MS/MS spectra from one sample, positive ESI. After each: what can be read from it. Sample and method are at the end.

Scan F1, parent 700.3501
230.113;999
259.091;561 = C10H15N2O6+
372.177;533
471.245;149
213.084;106
260.096;103
231.110;97
329.184;91 = C19H25N2O3+
229.151;84
373.179;74
700.345;67 = C30H50N7O12+ precursor
354.167;46
129.103;45
443.246;40
Call: [M+H]+ of C30H49N7O12; a weak lead is CCC(C)C(NC(=O)C(CCC(=O)O)NC(=O)C(N)CCC(=O)O)C(=O)NC(C(=O)N1CCCC1C(=O)NC(CC(N)=O)C(=O)O)C(C)C or something close to it. tR 164 s.
Structure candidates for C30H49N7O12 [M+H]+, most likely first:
CCC(C)C(NC(=O)C(CCC(=O)O)NC(=O)C(N)CCC(=O)O)C(=O)NC(C(=O)N1CCCC1C(=O)NC(CC(N)=O)C(=O)O)C(C)C: 33%
none of these: 67%

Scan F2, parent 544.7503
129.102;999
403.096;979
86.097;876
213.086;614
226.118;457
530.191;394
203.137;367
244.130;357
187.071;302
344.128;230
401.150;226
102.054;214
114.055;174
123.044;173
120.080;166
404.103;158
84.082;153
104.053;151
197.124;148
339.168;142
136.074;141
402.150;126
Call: By mass alone: 129.102 C6H13N2O+, 123.044 C7H7O2+, 120.080 C8H10N+, 114.055 C5H8NO2+, 102.054 C4H8NO2+, 86.097 C5H12N+. Commonly read as 120.080 (phenylalanine immonium), 86.097 (leucine or isoleucine immonium), though other structures fit. tR 187 s.

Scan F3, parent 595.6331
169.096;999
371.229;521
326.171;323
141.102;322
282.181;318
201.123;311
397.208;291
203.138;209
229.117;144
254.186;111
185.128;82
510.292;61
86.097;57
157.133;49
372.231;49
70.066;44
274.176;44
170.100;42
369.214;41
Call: By mass alone: 169.096 C8H13N2O2+, 141.102 C7H13N2O+, 86.097 C5H12N+. tR 199 s.

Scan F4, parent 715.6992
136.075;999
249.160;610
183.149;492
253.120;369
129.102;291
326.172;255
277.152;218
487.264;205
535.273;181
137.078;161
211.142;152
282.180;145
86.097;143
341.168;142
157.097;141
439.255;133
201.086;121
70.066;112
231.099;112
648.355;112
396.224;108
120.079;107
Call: By mass alone: 157.097 C7H13N2O2+, 129.102 C6H13N2O+, 70.066 C4H8N+. tR 207 s.

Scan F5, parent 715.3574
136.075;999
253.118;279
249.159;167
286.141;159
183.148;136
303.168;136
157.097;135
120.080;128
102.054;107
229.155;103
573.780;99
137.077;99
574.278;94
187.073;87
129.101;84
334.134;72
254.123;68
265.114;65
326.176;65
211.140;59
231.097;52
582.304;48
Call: By mass alone: 120.080 C8H10N+, 102.054 C4H8NO2+. tR 208 s.

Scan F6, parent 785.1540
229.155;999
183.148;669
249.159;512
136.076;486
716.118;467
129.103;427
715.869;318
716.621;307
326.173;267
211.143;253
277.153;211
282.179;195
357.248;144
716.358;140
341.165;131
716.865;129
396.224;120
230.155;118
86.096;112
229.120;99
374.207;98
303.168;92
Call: By mass alone: 136.076 C8H10NO+, 86.096 C5H12N+. Commonly read as 136.076 (tyrosine immonium), though other structures fit. tR 210 s.

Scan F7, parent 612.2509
478.262;999
479.265;287
460.253;161
126.020;160
307.243;144
335.237;101 = C24H31O+
173.129;99
180.101;86 = C10H14NO2+
197.132;74 = C15H17+
253.194;73 = C19H25+
480.264;71
120.081;69 = C8H10N+
303.170;68
350.144;67
199.148;62 = C15H19+
213.163;57 = C16H21+
224.057;56 = C7H14NO5S+
368.149;45
281.229;43 = C18H33S+
308.248;42
336.241;42
461.253;41 = C23H41O7S+ (C3H5NO4S lost)
Call: C26H46NO11S2+; most likely C26H45NO11S2 as [M+H]+. No structure assigned. tR 218 s.

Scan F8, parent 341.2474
341.248;999 = C23H33O2+ precursor
213.163;790 = C16H21+ (C7H12O2 lost)
105.070;748 = C8H9+
159.117;632
145.100;559 = C11H13+ (C12H20O2 lost)
147.116;473 = C11H15+ (C12H18O2 lost)
133.101;428 = C10H13+
157.101;359 = C12H13+ (C11H20O2 lost)
119.086;356 = C9H11+
131.084;342 = C10H11+
135.117;336 = C10H15+
199.147;330 = C15H19+ (C8H14O2 lost)
107.086;329 = C8H11+
173.133;325 = C13H17+ (C10H16O2 lost)
281.226;309 = C21H29+ (C2H4O2 lost)
171.115;294 = C13H15+ (C10H18O2 lost)
161.132;231 = C12H17+ (C11H16O2 lost)
185.132;229 = C14H17+ (C9H16O2 lost)
121.101;210 = C9H13+
93.070;209 = C7H9+
143.085;201 = C11H11+ (C12H22O2 lost)
187.148;169 = C14H19+ (C9H14O2 lost)
Call: C23H33O2+; most likely C23H36O4 as [M+H-2H2O]+. No structure assigned. tR 258 s.
Structure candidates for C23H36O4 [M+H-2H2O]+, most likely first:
CC(CC(=O)O)C1CCC2C3C=CC4CC(O)CCC4(C)C3CC(O)C12C: 8%
CC(CC(=O)O)C1C=CC2C3C(O)CC4CC(O)CCC4(C)C3CCC12C (in silico): 3%
none of these: 89%

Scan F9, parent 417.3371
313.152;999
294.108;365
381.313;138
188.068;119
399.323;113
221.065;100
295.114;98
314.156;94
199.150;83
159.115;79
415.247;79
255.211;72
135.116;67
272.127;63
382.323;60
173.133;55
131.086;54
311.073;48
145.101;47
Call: Ion formula C27H45O3+; adduct and structure open. A better scan would help confirm this. Some main peaks are unassigned, so the spectrum may be mixed. tR 282 s.

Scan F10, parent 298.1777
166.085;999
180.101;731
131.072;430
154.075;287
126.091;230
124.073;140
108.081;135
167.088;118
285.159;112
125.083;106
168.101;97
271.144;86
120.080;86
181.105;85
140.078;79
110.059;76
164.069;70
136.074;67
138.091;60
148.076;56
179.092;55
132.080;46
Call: By mass alone: 138.091 C8H12NO+, 126.091 C7H12NO+, 120.080 C8H10N+, 108.081 C7H10N+. tR 322 s.

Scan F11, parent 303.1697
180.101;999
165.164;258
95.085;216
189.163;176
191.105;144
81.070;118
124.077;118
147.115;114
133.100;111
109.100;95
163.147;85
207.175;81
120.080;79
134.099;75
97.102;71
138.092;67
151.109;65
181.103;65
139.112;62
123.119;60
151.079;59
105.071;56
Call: By mass alone: 165.164 C12H21+, 163.147 C12H19+, 139.112 C9H15O+, 120.080 C8H10N+, 97.102 C7H13+, 95.085 C7H11+, 81.070 C6H9+. Candidate ion formulas, none certain: C17H23N2O3+ 0.50. tR 324 s.

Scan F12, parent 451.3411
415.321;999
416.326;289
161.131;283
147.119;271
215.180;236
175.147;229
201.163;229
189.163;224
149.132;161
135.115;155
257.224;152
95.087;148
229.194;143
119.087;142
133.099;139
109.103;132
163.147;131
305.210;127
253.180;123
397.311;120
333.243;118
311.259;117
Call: Ion formula C27H47O5+; adduct and structure open. tR 355 s.

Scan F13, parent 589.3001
301.155;999 = C17H21N2O3+
302.158;251
288.146;220 = C16H20N2O3+•
299.138;86 = C17H19N2O3+
Call: [M+H]+ of C33H40N4O6; a weak lead is CCC1=C(C)C(=O)NC1=Cc1[nH]c(Cc2[nH]c(CC3=NC(=O)C(C)=C3CC)c(CCC(=O)O)c2C)c(C)c1CCC(=O)O or something close to it. Likely class: Tetrapyrroles and derivatives. tR 547 s.
Structure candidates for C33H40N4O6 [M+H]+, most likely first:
CCC1=C(C)C(=Cc2[nH]c(Cc3[nH]c(C=C4NC(=O)C(CC)=C4C)c(C)c3CCC(=O)O)c(CCC(=O)O)c2C)NC1=O: 25%
CCC1=C(C)C(=Cc2[nH]c(Cc3[nH]c(C=C4NC(=O)C(C)=C4CC)c(C)c3CCC(=O)O)c(CCC(=O)O)c2C)NC1=O: 20%
CCC1=C(C)C(=O)N=C1Cc1[nH]c(Cc2[nH]c(CC3=NC(=O)C(C)=C3CC)c(C)c2CCC(=O)O)c(CCC(=O)O)c1C: 6%
CCC1=C(C)C(=O)NC1=Cc1[nH]c(Cc2[nH]c(CC3=NC(=O)C(C)=C3CC)c(CCC(=O)O)c2C)c(C)c1CCC(=O)O: 4%
none of these: 45%

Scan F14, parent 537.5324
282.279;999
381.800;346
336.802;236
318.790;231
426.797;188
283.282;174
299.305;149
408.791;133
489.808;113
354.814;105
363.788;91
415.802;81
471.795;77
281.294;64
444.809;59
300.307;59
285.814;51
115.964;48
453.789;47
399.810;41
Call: [M+H]+ of C34H68N2O2; a weak lead is N-[2-(hexadecanoylamino)ethyl]hexadecanamide, CCCCCCCCCCCCCCCC(=O)NCCNC(=O)CCCCCCCCCCCCCCC or something close to it. Some main peaks are unassigned, so the spectrum may be mixed. tR 683 s.

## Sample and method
Species: Mus musculus
MS platform: impact
Run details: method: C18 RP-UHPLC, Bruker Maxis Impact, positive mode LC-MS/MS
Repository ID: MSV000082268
